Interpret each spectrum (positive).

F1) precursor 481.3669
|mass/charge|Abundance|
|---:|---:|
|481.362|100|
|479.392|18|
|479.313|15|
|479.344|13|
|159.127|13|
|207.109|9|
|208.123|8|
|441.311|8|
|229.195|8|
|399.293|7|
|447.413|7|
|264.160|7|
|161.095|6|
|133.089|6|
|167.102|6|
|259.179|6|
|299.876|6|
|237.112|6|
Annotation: Best ion formula, uncertain: C30H50NaO3+. Another ion of the same compound would help confirm this. tR 459 s.

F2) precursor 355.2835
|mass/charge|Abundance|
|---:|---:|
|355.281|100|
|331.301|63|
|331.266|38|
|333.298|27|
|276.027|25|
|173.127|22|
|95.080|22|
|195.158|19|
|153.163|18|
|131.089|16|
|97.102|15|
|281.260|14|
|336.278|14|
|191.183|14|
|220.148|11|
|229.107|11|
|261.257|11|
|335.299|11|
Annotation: Best ion formula, uncertain: C21H39O4+. This scan alone may not settle the call. Much of the strong signal is not assigned to this ion. tR 470 s.

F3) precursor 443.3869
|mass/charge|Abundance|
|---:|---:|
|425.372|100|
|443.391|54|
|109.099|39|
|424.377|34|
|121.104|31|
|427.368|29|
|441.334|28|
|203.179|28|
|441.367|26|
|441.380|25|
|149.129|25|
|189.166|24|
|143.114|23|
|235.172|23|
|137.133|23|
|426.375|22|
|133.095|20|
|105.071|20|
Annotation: Best ion formula, uncertain: C30H51O2+. Much of the strong signal is not assigned to this ion. tR 469 s.

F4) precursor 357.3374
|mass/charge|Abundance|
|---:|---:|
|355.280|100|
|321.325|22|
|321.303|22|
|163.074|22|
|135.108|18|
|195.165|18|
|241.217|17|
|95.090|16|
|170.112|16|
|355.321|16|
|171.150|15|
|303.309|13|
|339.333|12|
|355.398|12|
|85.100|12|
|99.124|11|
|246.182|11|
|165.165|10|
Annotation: Best ion formula, uncertain: C22H45O3+. This scan alone may not settle the call. Much of the strong signal is not assigned to this ion. tR 458 s.

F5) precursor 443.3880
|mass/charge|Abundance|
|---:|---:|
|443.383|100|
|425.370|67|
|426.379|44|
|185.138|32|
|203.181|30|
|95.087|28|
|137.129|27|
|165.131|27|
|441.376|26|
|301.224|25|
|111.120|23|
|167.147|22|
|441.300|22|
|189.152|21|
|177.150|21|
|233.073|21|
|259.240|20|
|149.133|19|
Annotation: Small ions: 149.133 C11H17+, 95.087 C7H11+. No confident formula. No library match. tR 471 s.

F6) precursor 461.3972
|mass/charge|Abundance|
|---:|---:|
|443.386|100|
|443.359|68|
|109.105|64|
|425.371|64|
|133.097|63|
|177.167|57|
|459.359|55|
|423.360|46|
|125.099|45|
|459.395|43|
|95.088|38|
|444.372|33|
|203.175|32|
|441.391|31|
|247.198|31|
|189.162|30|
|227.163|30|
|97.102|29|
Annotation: Best ion formula, uncertain: C30H53O3+. Much of the strong signal is not assigned to this ion. tR 469 s.

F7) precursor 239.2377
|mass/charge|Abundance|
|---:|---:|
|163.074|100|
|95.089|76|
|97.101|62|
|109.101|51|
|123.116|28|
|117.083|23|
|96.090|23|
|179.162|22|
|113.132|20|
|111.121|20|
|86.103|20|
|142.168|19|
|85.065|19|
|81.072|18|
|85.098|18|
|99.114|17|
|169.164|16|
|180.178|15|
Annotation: Ion formula C16H31O+; adduct and structure open. This scan alone may not settle the call. Much of the strong signal is not assigned to this ion. tR 455 s.

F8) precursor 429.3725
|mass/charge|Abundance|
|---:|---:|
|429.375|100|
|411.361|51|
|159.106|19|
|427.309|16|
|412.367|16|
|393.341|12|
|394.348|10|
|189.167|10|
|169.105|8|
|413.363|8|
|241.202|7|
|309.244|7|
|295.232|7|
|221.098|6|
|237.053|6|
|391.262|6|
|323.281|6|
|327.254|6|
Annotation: Best ion formula, uncertain: C29H49O2+. tR 454 s.

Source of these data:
Source: Homo sapiens
MS platform: maXis
Preparation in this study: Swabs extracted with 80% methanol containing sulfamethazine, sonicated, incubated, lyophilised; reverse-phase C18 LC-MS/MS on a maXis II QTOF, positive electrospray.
Sample: method: reverse phase C18, positive ESI, maXis II; material: skin swab; extract: 80% methanol; treatment: decomposition of donor body outdoors; clinical group: deceased
Study: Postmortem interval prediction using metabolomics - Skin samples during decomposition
